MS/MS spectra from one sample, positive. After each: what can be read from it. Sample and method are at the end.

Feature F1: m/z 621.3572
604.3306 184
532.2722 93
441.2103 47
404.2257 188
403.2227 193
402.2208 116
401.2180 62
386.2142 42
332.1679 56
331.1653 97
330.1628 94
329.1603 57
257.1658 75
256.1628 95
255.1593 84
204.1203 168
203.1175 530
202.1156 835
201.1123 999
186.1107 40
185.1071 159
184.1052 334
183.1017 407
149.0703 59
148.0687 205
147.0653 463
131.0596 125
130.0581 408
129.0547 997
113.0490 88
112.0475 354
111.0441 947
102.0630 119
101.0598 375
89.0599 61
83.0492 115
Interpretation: Neutral losses: NH3 to 604.3306. Low-mass fragments fit 147.0653 C6H11O4+, 129.0547 C6H9O3+, 111.0441 C6H7O2+, 101.0598 C5H9O2+, 89.0599 C4H9O2+, 83.0492 C5H7O+. No formula scored well. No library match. Retention 10.3 min.

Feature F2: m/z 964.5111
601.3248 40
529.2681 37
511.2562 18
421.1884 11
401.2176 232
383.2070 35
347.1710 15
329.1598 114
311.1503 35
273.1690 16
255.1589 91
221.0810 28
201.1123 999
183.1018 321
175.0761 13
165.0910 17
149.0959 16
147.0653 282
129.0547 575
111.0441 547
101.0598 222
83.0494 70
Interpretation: C46H78NO20+; most likely C46H74O20 as [M+NH4]+. No structure assigned. Likely class: Carboxylic acids and derivatives. Confidence 0.88. Retention 10.1 min.
Ranked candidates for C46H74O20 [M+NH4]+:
O=C(O)CCCCC(=O)OCCCCOC(=O)CCCCC(=O)OCCCCOC(=O)CCCCC(=O)OCCCCOC(=O)CCCCC(=O)OCCCCOC(=O)CCCCC(=O)O (in silico), p=0.15
CCC(COC(=O)CCCCC(=O)O)OC(=O)CCCCC(=O)OCC(CC)OC(=O)CCCCC(=O)OC(CC)COC(=O)CCCCC(=O)OC(CC)COC(=O)CCCCC(=O)O (in silico), p=0.03
other, p=0.82
Annotated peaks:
m/z 83.0494 C5H7O+
m/z 101.0598 C5H9O2+
m/z 111.0441 C6H7O2+
m/z 129.0547 C6H9O3+
m/z 147.0653 C6H11O4+
m/z 183.1018 C10H15O3+
m/z 201.1123 C10H17O4+
m/z 255.1589 C14H23O4+
m/z 329.1598 C16H25O7+
m/z 401.2176 C20H33O8+

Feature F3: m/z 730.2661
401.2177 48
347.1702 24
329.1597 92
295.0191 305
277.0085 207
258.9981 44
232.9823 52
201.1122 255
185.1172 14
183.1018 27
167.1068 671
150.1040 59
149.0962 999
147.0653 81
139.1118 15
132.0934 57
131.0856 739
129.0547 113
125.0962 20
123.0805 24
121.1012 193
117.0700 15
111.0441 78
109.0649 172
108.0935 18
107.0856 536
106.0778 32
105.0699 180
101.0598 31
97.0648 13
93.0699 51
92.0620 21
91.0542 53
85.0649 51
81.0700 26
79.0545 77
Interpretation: Low-mass fragments fit 167.1068 C10H15O2+, 149.0962 C10H13O+, 147.0653 C6H11O4+, 131.0856 C10H11+, 129.0547 C6H9O3+, 121.1012 C9H13+, 111.0441 C6H7O2+, 109.0649 C7H9O+, 107.0856 C8H11+, 105.0699 C8H9+, 93.0699 C7H9+, 91.0542 C7H7+, 85.0649 C5H9O+, 79.0545 C6H7+. Tentative formulas, best first: C27H50NNaO18P+ (100% of fragment height). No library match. Retention 10.3 min.

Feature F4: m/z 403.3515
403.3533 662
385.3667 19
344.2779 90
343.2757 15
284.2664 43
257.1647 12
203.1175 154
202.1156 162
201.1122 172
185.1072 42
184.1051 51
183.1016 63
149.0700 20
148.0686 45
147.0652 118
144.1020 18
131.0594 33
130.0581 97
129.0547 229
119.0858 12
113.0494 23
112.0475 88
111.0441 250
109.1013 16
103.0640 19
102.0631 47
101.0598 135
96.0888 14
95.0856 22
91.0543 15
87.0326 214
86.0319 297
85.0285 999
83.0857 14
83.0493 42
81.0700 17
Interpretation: Low-mass fragments fit 147.0652 C6H11O4+, 129.0547 C6H9O3+, 111.0441 C6H7O2+, 101.0598 C5H9O2+, 85.0285 C4H5O2+. No formula scored well. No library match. Retention 10.1 min.

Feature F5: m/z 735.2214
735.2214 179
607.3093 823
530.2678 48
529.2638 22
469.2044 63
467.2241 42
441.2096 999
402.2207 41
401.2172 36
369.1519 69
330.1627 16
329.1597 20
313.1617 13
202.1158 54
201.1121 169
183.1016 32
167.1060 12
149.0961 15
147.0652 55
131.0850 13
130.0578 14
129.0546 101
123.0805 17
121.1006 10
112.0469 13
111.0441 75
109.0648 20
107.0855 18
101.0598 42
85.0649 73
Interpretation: Low-mass fragments fit 147.0652 C6H11O4+, 129.0546 C6H9O3+, 111.0441 C6H7O2+, 85.0649 C5H9O+. No formula scored well. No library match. Retention 10.4 min.

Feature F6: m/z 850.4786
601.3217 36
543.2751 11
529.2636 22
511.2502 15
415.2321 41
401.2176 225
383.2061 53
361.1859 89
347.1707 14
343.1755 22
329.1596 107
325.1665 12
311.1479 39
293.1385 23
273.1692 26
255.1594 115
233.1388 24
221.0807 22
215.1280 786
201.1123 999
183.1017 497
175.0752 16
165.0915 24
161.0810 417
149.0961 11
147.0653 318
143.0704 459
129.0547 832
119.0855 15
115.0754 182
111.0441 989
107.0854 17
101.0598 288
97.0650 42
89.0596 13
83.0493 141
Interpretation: C41H72NO17+; most likely C41H68O17 as [M+NH4]+. No structure assigned. Confidence 0.71. Retention 10.3 min.
Annotated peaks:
m/z 83.0493 C5H7O+
m/z 97.0650 C6H9O+
m/z 101.0598 C5H9O2+
m/z 111.0441 C6H7O2+
m/z 115.0754 C6H11O2+
m/z 129.0547 C6H9O3+
m/z 143.0704 C7H11O3+
m/z 147.0653 C6H11O4+
m/z 161.0810 C7H13O4+
m/z 183.1017 C10H15O3+
m/z 201.1123 C10H17O4+
m/z 215.1280 C11H19O4+
m/z 255.1594 C14H23O4+
m/z 329.1596 C16H25O7+
m/z 361.1859 C17H29O8+
m/z 383.2061 C20H31O7+
m/z 401.2176 C20H33O8+
m/z 415.2321 C21H35O8+

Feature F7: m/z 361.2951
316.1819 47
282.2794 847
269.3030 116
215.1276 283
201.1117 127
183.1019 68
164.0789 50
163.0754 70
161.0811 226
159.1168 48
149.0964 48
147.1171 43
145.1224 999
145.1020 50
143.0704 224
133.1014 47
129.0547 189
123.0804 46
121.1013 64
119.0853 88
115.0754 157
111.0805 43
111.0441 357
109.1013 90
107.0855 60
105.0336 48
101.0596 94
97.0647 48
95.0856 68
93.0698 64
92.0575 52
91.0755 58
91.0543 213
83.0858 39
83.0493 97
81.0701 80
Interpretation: Tentative composition C20H41O5+. This ion alone may not settle the call. Confidence 0.56. Retention 10.4 min.
Annotated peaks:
m/z 81.0701 C6H9+
m/z 83.0493 C5H7O+
m/z 91.0543 C7H7+
m/z 91.0755 C4H11O2+
m/z 93.0698 C7H9+
m/z 95.0856 C7H11+
m/z 97.0647 C6H9O+
m/z 101.0596 C5H9O2+
m/z 105.0336 C7H5O+
m/z 107.0855 C8H11+
m/z 109.1013 C8H13+
m/z 111.0441 C6H7O2+
m/z 111.0805 C7H11O+
m/z 115.0754 C6H11O2+
m/z 119.0853 C9H11+
m/z 121.1013 C9H13+
m/z 123.0804 C8H11O+
m/z 129.0547 C6H9O3+
m/z 133.1014 C10H13+
m/z 143.0704 C7H11O3+
m/z 145.1020 C11H13+
m/z 145.1224 C8H17O2+
m/z 147.1171 C11H15+
m/z 149.0964 C10H13O+
m/z 159.1168 C12H15+
m/z 161.0811 C7H13O4+
m/z 183.1019 C10H15O3+

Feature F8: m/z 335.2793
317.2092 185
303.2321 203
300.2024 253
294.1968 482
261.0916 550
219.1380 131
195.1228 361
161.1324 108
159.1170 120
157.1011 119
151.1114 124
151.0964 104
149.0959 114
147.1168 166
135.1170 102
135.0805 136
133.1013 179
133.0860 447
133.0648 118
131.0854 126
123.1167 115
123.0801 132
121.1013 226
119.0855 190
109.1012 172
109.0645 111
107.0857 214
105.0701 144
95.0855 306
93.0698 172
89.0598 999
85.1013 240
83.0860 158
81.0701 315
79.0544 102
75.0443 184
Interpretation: Tentative composition C18H39O5+. Confidence 0.54. Retention 10.4 min.
Annotated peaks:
m/z 75.0443 C3H7O2+
m/z 79.0544 C6H7+
m/z 81.0701 C6H9+
m/z 83.0860 C6H11+
m/z 85.1013 C6H13+
m/z 93.0698 C7H9+
m/z 95.0855 C7H11+
m/z 105.0701 C8H9+
m/z 107.0857 C8H11+
m/z 109.0645 C7H9O+
m/z 109.1012 C8H13+
m/z 119.0855 C9H11+
m/z 121.1013 C9H13+
m/z 123.0801 C8H11O+
m/z 123.1167 C9H15+
m/z 131.0854 C10H11+
m/z 133.1013 C10H13+
m/z 135.0805 C9H11O+
m/z 135.1170 C10H15+
m/z 147.1168 C11H15+
m/z 149.0959 C10H13O+
m/z 151.0964 C6H15O4+
m/z 151.1114 C10H15O+
m/z 159.1170 C12H15+
m/z 161.1324 C12H17+
m/z 195.1228 C8H19O5+

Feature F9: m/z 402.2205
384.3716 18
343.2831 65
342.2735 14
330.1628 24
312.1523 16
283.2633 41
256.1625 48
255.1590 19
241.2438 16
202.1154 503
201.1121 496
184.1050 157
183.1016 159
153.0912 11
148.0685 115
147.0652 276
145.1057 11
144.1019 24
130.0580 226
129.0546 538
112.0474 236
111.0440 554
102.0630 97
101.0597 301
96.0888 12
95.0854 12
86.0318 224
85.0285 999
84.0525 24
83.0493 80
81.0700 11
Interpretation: Likely (AA-BD)2 cylic, O=C1CCCCC(=O)OCCCCOC(=O)CCCCC(=O)OCCCCO1 (C20H32O8, [M+H]+). Likely class: Carboxylic acids and derivatives. What was isolated is the M+1 isotope of that ion. Confidence 0.72. Retention 10.2 min.

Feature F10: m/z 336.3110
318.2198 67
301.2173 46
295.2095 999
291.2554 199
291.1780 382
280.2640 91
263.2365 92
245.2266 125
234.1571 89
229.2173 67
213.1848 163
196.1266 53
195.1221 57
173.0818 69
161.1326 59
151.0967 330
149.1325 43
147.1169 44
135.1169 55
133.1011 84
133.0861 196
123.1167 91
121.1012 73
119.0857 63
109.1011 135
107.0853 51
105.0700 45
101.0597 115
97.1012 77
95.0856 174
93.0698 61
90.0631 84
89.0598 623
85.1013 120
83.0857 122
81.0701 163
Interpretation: Composition C18H42NO4+; not identified further. Confidence 0.93. Retention 10.4 min.
Annotated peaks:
m/z 81.0701 C6H9+
m/z 83.0857 C6H11+
m/z 85.1013 C6H13+
m/z 93.0698 C7H9+
m/z 95.0856 C7H11+
m/z 97.1012 C7H13+
m/z 101.0597 C5H9O2+
m/z 105.0700 C8H9+
m/z 107.0853 C8H11+
m/z 109.1011 C8H13+
m/z 119.0857 C9H11+
m/z 121.1012 C9H13+
m/z 123.1167 C9H15+
m/z 133.1011 C10H13+
m/z 135.1169 C10H15+
m/z 147.1169 C11H15+
m/z 149.1325 C11H17+
m/z 151.0967 C6H15O4+
m/z 161.1326 C12H17+

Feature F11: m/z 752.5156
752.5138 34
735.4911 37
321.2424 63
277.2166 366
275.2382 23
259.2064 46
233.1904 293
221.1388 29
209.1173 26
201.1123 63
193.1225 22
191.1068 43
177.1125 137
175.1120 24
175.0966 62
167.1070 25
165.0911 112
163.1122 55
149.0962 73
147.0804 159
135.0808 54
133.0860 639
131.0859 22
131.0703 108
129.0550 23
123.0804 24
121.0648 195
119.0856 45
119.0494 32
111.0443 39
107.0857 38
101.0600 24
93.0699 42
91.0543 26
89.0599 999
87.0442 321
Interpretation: Tentatively CC(C)(C)CC(C)(C)c1ccc(OCCOCCOCCOCCOCCOCCOCCOCCOCCOCCOCCOCCO)cc1 (C38H70O13, [M+NH4]+). Likely class: Benzene and substituted derivatives. Confidence 0.59. Retention 10.4 min.
Ranked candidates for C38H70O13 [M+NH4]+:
CC(C)(C)CC(C)(C)c1ccc(OCCOCCOCCOCCOCCOCCOCCOCCOCCOCCOCCOCCO)cc1, p=0.59
CCCCCCCCc1ccc(OCCOCCOCCOCCOCCOCCOCCOCCOCCOCCOCCOCCO)cc1, p=0.08
other, p=0.33
Annotated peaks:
m/z 87.0442 C4H7O2+
m/z 89.0599 C4H9O2+
m/z 93.0699 C7H9+
m/z 119.0856 C9H11+
m/z 121.0648 C8H9O+
m/z 131.0703 C6H11O3+
m/z 133.0860 C6H13O3+
m/z 135.0808 C9H11O+
m/z 147.0804 C10H11O+
m/z 149.0962 C10H13O+
m/z 163.1122 C11H15O+
m/z 165.0911 C10H13O2+
m/z 175.0966 C8H15O4+
m/z 177.1125 C8H17O4+
m/z 191.1068 C12H15O2+
m/z 201.1123 C10H17O4+
m/z 233.1904 C16H25O+
m/z 259.2064 C18H27O+
m/z 277.2166 C18H29O2+
m/z 321.2424 C20H33O3+
m/z 752.5138 precursor

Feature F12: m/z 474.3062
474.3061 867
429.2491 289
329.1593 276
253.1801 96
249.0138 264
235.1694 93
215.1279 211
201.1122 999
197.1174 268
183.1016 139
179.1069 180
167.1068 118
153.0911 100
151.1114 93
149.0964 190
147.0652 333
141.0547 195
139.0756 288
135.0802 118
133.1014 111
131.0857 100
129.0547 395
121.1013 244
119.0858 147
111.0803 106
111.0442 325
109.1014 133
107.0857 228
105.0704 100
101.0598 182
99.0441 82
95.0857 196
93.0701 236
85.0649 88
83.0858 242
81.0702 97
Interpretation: Tentative composition C24H44NO8+. This ion alone may not settle the call. Confidence 0.75. Retention 10.2 min.
Annotated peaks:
m/z 81.0702 C6H9+
m/z 83.0858 C6H11+
m/z 85.0649 C5H9O+
m/z 93.0701 C7H9+
m/z 95.0857 C7H11+
m/z 99.0441 C5H7O2+
m/z 101.0598 C5H9O2+
m/z 105.0704 C8H9+
m/z 107.0857 C8H11+
m/z 109.1014 C8H13+
m/z 111.0442 C6H7O2+
m/z 111.0803 C7H11O+
m/z 119.0858 C9H11+
m/z 121.1013 C9H13+
m/z 129.0547 C6H9O3+
m/z 131.0857 C10H11+
m/z 133.1014 C10H13+
m/z 135.0802 C9H11O+
m/z 139.0756 C8H11O2+
m/z 141.0547 C7H9O3+
m/z 147.0652 C6H11O4+
m/z 149.0964 C10H13O+
m/z 151.1114 C10H15O+
m/z 153.0911 C9H13O2+
m/z 167.1068 C10H15O2+
m/z 179.1069 C11H15O2+
m/z 183.1016 C10H15O3+
m/z 197.1174 C11H17O3+
m/z 201.1122 C10H17O4+
m/z 215.1279 C11H19O4+
m/z 235.1694 C15H23O2+
m/z 253.1801 C15H25O3+
m/z 329.1593 C16H25O7+
m/z 429.2491 C22H37O8+ loss of C2H7N
m/z 474.3061 precursor

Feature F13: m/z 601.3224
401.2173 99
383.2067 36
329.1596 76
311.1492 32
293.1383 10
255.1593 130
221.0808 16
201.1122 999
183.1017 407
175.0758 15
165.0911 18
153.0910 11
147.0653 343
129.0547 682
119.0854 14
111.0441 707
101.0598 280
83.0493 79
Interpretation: [M+H]+ of C30H48O12; probably (AA-BD)3 cyclic, O=C1CCCCC(=O)OCCCCOC(=O)CCCCC(=O)OCCCCOC(=O)CCCCC(=O)OCCCCO1 or a near isomer. Likely class: Carboxylic acids and derivatives. Confidence 0.77. Retention 10.3 min.
Ranked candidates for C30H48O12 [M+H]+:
(AA-BD)3 cyclic, O=C1CCCCC(=O)OCCCCOC(=O)CCCCC(=O)OCCCCOC(=O)CCCCC(=O)OCCCCO1, p=0.40
other, p=0.60
Annotated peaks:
m/z 83.0493 C5H7O+
m/z 101.0598 C5H9O2+
m/z 111.0441 C6H7O2+
m/z 129.0547 C6H9O3+
m/z 147.0653 C6H11O4+
m/z 183.1017 C10H15O3+
m/z 201.1122 C10H17O4+
m/z 255.1593 C14H23O4+
m/z 329.1596 C16H25O7+
m/z 401.2173 C20H33O8+

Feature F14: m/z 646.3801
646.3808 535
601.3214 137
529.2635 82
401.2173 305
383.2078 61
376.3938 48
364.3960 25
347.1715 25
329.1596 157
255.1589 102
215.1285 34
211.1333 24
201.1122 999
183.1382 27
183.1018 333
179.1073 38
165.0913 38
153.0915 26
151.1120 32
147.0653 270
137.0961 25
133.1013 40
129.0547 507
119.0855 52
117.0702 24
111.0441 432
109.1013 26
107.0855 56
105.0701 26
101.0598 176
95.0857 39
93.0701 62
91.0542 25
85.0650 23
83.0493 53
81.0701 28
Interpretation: C32H56NO12+; most likely C32H52O12 as [M+NH4]+. No structure assigned. Confidence 0.85. Retention 10.4 min.
Annotated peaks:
m/z 83.0493 C5H7O+
m/z 93.0701 C7H9+
m/z 101.0598 C5H9O2+
m/z 107.0855 C8H11+
m/z 111.0441 C6H7O2+
m/z 119.0855 C9H11+
m/z 129.0547 C6H9O3+
m/z 147.0653 C6H11O4+
m/z 183.1018 C10H15O3+
m/z 201.1122 C10H17O4+
m/z 255.1589 C14H23O4+
m/z 329.1596 C16H25O7+
m/z 376.3938 C26H50N+
m/z 383.2078 C20H31O7+
m/z 401.2173 C20H33O8+
m/z 529.2635 C26H41O11+
m/z 601.3214 C30H49O12+ loss of C2H7N
m/z 646.3808 precursor

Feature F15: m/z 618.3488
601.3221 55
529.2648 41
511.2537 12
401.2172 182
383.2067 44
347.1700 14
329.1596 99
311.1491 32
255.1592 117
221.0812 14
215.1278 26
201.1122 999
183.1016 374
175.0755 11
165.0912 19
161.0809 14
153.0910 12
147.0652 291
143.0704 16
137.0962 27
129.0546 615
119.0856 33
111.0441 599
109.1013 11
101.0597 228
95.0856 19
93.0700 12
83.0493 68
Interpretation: Likely (AA-BD)3 cyclic, O=C1CCCCC(=O)OCCCCOC(=O)CCCCC(=O)OCCCCOC(=O)CCCCC(=O)OCCCCO1 (C30H48O12, [M+NH4]+). Likely class: Carboxylic acids and derivatives. Confidence 0.81. Retention 10.5 min.
Ranked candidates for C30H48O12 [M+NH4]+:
(AA-BD)3 cyclic, O=C1CCCCC(=O)OCCCCOC(=O)CCCCC(=O)OCCCCOC(=O)CCCCC(=O)OCCCCO1, p=0.81
other, p=0.19
Annotated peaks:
m/z 83.0493 C5H7O+
m/z 101.0597 C5H9O2+
m/z 111.0441 C6H7O2+
m/z 129.0546 C6H9O3+
m/z 147.0652 C6H11O4+
m/z 183.1016 C10H15O3+
m/z 201.1122 C10H17O4+
m/z 255.1592 C14H23O4+
m/z 329.1596 C16H25O7+
m/z 383.2067 C20H31O7+
m/z 401.2172 C20H33O8+
m/z 529.2648 C26H41O11+ loss of C4H11NO
m/z 601.3221 C30H49O12+ loss of NH3

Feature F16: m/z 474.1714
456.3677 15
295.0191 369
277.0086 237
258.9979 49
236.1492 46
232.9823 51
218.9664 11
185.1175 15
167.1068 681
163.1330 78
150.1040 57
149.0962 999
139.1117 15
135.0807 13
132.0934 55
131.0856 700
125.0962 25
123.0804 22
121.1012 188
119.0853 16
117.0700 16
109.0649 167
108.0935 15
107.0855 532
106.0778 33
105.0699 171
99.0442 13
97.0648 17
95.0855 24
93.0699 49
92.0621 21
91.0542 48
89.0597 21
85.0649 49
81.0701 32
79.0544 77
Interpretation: Low-mass fragments fit 167.1068 C10H15O2+, 163.1330 C8H19O3+, 149.0962 C10H13O+, 131.0856 C10H11+, 121.1012 C9H13+, 109.0649 C7H9O+, 107.0855 C8H11+, 105.0699 C8H9+, 79.0544 C6H7+. No formula scored well. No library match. Retention 10.4 min.

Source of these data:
Source given for the study: environmental samples
Mass spectrometer: Q Exactive
Study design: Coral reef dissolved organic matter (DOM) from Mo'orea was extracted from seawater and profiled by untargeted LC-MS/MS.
Method: Q Exactive LC-MS/MS, PPL extract
Material: seawater DOM (PPL extract)
Setting: coral reef, Mo'orea
Project: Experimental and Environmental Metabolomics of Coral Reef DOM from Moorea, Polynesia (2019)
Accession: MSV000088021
